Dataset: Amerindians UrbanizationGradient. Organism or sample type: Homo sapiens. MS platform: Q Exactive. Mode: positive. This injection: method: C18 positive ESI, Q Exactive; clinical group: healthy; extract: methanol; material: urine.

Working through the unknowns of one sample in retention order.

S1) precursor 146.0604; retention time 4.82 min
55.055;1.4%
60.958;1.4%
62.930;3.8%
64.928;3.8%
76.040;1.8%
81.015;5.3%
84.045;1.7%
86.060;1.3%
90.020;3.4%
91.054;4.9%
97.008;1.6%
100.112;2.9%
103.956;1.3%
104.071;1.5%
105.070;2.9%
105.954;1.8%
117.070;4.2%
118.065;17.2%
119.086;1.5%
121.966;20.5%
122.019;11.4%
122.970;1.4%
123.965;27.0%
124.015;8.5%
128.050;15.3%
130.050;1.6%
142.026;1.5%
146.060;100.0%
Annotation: Ion formula probably C9H8NO+.

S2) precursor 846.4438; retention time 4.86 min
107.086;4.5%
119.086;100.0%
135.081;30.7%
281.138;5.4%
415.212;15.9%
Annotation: By mass alone: 135.081 C9H11O+, 119.086 C9H11+. No formula scored well. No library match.

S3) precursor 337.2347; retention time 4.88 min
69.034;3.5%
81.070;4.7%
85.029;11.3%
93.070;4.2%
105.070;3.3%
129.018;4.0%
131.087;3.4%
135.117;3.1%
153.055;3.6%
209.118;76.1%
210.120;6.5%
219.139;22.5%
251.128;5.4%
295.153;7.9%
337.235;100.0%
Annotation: Ion formula probably C18H34NaO4+. A better scan would help confirm this.

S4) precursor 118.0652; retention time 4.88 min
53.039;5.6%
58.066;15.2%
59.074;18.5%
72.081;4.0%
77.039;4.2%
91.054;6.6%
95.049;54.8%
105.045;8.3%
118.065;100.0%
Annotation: The ion is C8H8N+.

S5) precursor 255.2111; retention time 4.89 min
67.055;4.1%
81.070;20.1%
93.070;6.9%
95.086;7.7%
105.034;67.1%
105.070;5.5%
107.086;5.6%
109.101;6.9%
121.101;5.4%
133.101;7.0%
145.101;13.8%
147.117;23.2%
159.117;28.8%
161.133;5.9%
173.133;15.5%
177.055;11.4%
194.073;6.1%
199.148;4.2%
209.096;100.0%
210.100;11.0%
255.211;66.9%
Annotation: Ion formula probably C19H27+. Much of the strong signal is not assigned to this ion.

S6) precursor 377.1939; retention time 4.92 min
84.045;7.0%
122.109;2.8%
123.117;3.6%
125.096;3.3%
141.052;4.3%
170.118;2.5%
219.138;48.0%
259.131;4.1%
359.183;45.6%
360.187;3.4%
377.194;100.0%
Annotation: Ion formula probably C19H30NaO6+. This ion alone may not settle the call.
Peak formulas, by exact mass: 123.117 C9H15+ | 125.096 C8H13O+ | 141.052 C5H10NaO3+ | 219.138 C14H19O2+ | 259.131 C14H20NaO3+ | 359.183 C19H28NaO5+ loss of H2O | 377.194 C19H30NaO6+ precursor

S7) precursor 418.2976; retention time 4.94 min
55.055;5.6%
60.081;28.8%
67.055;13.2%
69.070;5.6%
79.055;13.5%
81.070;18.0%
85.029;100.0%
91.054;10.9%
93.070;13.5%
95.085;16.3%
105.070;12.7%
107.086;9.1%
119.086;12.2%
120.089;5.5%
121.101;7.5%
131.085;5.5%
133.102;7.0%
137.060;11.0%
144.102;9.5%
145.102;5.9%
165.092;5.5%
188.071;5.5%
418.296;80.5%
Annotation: A weak lead: CAR 18:5, C25H39NO4, [M+H]+.
Peak formulas, by exact mass: 55.055 C4H7+ | 60.081 C3H10N+ | 67.055 C5H7+ | 69.070 C5H9+ | 79.055 C6H7+ | 81.070 C6H9+ | 85.029 C4H5O2+ | 91.054 C7H7+ | 93.070 C7H9+ | 95.085 C7H11+ | 105.070 C8H9+ | 107.086 C8H11+ | 119.086 C9H11+ | 121.101 C9H13+ | 131.085 C10H11+ | 133.102 C10H13+ | 137.060 C8H9O2+ | 144.102 C7H14NO2+ | 145.102 C11H13+ | 165.092 C10H13O2+ | 188.071 C11H10NO2+ | 418.296 C25H40NO4+ precursor

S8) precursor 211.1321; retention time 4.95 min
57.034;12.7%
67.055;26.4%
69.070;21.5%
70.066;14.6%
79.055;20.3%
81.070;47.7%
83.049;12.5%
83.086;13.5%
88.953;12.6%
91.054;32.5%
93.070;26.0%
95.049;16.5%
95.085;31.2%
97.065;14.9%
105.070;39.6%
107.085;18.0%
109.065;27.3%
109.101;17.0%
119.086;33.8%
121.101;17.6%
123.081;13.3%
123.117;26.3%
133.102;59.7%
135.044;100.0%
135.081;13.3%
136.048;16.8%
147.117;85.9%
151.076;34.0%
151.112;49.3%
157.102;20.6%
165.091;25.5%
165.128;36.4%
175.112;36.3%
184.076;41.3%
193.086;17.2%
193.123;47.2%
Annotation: Neutral losses: H2O to 193.123, 2 H2O to 175.112, C2H4O2 to 151.112, CH2O2 + H2O to 147.117. By mass alone: 165.128 C11H17O+, 151.112 C10H15O+, 147.117 C11H15+, 133.102 C10H13+, 123.117 C9H15+, 123.081 C8H11O+, 121.101 C9H13+, 119.086 C9H11+, 109.101 C8H13+, 109.065 C7H9O+, 107.085 C8H11+, 105.070 C8H9+, 97.065 C6H9O+, 95.085 C7H11+, 95.049 C6H7O+, 93.070 C7H9+, 91.054 C7H7+, 83.086 C6H11+, 83.049 C5H7O+, 81.070 C6H9+, 79.055 C6H7+, 69.070 C5H9+, 67.055 C5H7+, 57.034 C3H5O+. Commonly read as 91.054 (benzyl or tropylium), though other structures fit. No formula scored well. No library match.

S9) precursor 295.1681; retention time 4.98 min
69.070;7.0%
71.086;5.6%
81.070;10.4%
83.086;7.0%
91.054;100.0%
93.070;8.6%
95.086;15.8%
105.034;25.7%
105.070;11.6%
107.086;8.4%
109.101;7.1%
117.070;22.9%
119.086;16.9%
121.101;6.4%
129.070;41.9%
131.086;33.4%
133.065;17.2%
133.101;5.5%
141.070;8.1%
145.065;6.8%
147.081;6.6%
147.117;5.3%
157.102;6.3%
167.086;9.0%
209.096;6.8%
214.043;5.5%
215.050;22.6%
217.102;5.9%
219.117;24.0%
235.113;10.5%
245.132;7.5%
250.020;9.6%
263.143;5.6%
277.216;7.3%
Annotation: Ion formula probably C20H23O2+.
Peak formulas, by exact mass: 69.070 C5H9+ | 71.086 C5H11+ | 81.070 C6H9+ | 83.086 C6H11+ | 91.054 C7H7+ | 93.070 C7H9+ | 95.086 C7H11+ | 105.034 C7H5O+ | 105.070 C8H9+ | 107.086 C8H11+ | 109.101 C8H13+ | 117.070 C9H9+ | 119.086 C9H11+ | 121.101 C9H13+ | 129.070 C10H9+ | 131.086 C10H11+ | 133.065 C9H9O+ | 133.101 C10H13+ | 141.070 C11H9+ | 145.065 C10H9O+ | 147.081 C10H11O+ | 147.117 C11H15+ | 157.102 C12H13+ | 167.086 C13H11+ | 209.096 C15H13O+ loss of C5H10O | 217.102 C17H13+ loss of C3H10O2 | 219.117 C17H15+ loss of C3H8O2 | 235.113 C17H15O+ loss of C3H8O | 245.132 C19H17+ loss of CH6O2 | 263.143 C19H19O+ loss of CH4O

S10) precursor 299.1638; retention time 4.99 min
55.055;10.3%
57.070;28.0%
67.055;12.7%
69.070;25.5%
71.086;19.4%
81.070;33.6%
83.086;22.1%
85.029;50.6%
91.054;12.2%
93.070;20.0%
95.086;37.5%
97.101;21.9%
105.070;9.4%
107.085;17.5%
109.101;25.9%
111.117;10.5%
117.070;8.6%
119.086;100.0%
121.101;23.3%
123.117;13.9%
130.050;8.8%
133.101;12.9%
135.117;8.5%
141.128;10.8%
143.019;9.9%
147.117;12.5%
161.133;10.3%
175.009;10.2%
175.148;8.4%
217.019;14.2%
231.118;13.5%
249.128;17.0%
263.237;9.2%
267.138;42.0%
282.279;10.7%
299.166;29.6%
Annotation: Neutral losses: CH4O to 267.138. Candidate ion formulas, none certain: C19H23O3+ 0.83. If C19H23O3+: assigned ions: 267.138 C18H19O2+, 249.128 C18H17O+, 231.118 C18H15+, 175.148 C13H19+, 161.133 C12H17+, 147.117 C11H15+, 141.128 C9H17O+, 135.117 C10H15+, 133.101 C10H13+, 123.117 C9H15+, 121.101 C9H13+, 119.086 C9H11+, 117.070 C9H9+, 111.117 C8H15+, 109.101 C8H13+, 107.085 C8H11+, 105.070 C8H9+, 97.101 C7H13+, 95.086 C7H11+, 93.070 C7H9+, 91.054 C7H7+, 85.029 C4H5O2+, 83.086 C6H11+, 81.070 C6H9+, 71.086 C5H11+, 69.070 C5H9+, 67.055 C5H7+, 57.070 C4H9+, 55.055 C4H7+. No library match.

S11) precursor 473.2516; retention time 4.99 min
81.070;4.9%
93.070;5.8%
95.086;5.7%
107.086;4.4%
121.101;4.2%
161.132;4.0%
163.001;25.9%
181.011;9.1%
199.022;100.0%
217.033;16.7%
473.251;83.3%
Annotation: Ion C25H38NaO7+, likely [M+Na]+ of C25H38O7; structure open.
Peak formulas, by exact mass: 81.070 C6H9+ | 93.070 C7H9+ | 95.086 C7H11+ | 107.086 C8H11+ | 121.101 C9H13+ | 161.132 C12H17+ | 163.001 C6H4NaO4+ | 181.011 C6H6NaO5+ | 199.022 C6H8NaO6+ | 217.033 C6H10NaO7+ | 473.251 C25H38NaO7+ precursor
Possible structures for C25H38O7 [M+Na]+ (probability): CC12C=CCC1C1CCC3CC(OC4OC(C(=O)O)C(O)C(O)C4O)CCC3(C)C1CC2: 0.50 | other: 0.50

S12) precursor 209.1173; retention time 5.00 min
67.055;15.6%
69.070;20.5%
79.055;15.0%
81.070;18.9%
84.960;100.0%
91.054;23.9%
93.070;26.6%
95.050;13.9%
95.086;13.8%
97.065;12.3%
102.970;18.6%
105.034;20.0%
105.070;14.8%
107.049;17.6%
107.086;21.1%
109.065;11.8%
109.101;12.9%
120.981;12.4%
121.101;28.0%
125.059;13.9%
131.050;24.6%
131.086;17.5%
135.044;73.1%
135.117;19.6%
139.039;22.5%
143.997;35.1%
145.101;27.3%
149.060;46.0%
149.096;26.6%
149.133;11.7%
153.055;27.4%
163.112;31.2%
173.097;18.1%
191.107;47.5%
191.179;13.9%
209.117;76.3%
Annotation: The ion is C12H17O3+. A better scan would help confirm this.
Peak formulas, by exact mass: 67.055 C5H7+ | 69.070 C5H9+ | 79.055 C6H7+ | 81.070 C6H9+ | 91.054 C7H7+ | 93.070 C7H9+ | 95.050 C6H7O+ | 95.086 C7H11+ | 97.065 C6H9O+ | 105.034 C7H5O+ | 105.070 C8H9+ | 107.049 C7H7O+ | 107.086 C8H11+ | 109.065 C7H9O+ | 109.101 C8H13+ | 121.101 C9H13+ loss of C3H4O3 | 125.059 C7H9O2+ loss of C5H8O | 131.050 C9H7O+ loss of C3H10O2 | 131.086 C10H11+ loss of C2H6O3 | 135.044 C8H7O2+ loss of C4H10O | 135.117 C10H15+ loss of C2H2O3 | 139.039 C7H7O3+ loss of C5H10 | 145.101 C11H13+ loss of CH2O2 + H2O | 149.060 C9H9O2+ loss of C3H8O | 149.096 C10H13O+ loss of C2H4O2 | 153.055 C8H9O3+ loss of C4H8 | 163.112 C11H15O+ loss of CH2O2 | 173.097 C12H13O+ loss of 2 H2O | 191.107 C12H15O2+ loss of H2O | 209.117 C12H17O3+ precursor

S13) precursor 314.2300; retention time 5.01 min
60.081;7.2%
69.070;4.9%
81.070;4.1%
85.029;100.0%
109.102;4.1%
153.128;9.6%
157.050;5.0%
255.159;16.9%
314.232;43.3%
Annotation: By mass alone: 85.029 C4H5O2+, 60.081 C3H10N+. Commonly read as 85.029 (the acylcarnitine marker), though other structures fit. No formula scored well. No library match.

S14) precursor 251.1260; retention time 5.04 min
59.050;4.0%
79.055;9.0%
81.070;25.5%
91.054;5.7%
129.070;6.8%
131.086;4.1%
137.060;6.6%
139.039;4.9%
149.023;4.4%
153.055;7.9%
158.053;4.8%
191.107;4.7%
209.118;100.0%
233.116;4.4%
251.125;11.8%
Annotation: Ion formula probably C12H20NaO4+. The call may need more than this one scan.
Peak formulas, by exact mass: 59.050 C3H7O+ | 79.055 C6H7+ | 81.070 C6H9+ | 91.054 C7H7+ | 129.070 C10H9+ | 131.086 C10H11+ | 137.060 C8H9O2+ | 139.039 C7H7O3+ | 153.055 C8H9O3+ loss of C4H11NaO | 191.107 C12H15O2+ loss of H5NaO2 | 209.118 C12H17O3+ loss of H3NaO | 233.116 C12H18NaO3+ loss of H2O | 251.125 C12H20NaO4+ precursor

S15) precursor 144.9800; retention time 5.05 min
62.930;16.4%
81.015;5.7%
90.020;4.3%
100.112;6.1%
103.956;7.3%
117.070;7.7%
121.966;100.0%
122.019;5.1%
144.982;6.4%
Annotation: Reads as inorganic or metal-containing ion. A better scan would help confirm this.

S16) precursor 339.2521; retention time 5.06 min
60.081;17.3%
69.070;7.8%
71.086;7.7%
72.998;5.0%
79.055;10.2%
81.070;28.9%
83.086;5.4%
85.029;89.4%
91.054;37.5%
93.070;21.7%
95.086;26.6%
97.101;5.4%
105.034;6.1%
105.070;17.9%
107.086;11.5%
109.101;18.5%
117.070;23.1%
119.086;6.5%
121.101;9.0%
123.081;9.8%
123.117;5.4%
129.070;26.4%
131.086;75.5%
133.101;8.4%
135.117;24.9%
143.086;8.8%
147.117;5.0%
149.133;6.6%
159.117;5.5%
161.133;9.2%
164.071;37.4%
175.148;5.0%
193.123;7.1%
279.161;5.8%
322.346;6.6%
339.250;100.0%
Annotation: By mass alone: 161.133 C12H17+, 149.133 C11H17+, 147.117 C11H15+, 135.117 C10H15+, 133.101 C10H13+, 131.086 C10H11+, 129.070 C10H9+, 123.117 C9H15+, 123.081 C8H11O+, 121.101 C9H13+, 119.086 C9H11+, 117.070 C9H9+, 109.101 C8H13+, 107.086 C8H11+, 105.070 C8H9+, 97.101 C7H13+, 95.086 C7H11+, 93.070 C7H9+, 91.054 C7H7+, 85.029 C4H5O2+, 83.086 C6H11+, 81.070 C6H9+, 79.055 C6H7+, 71.086 C5H11+, 69.070 C5H9+, 60.081 C3H10N+. Commonly read as 91.054 (benzyl or tropylium), 85.029 (the acylcarnitine marker), though other structures fit. No formula scored well. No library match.
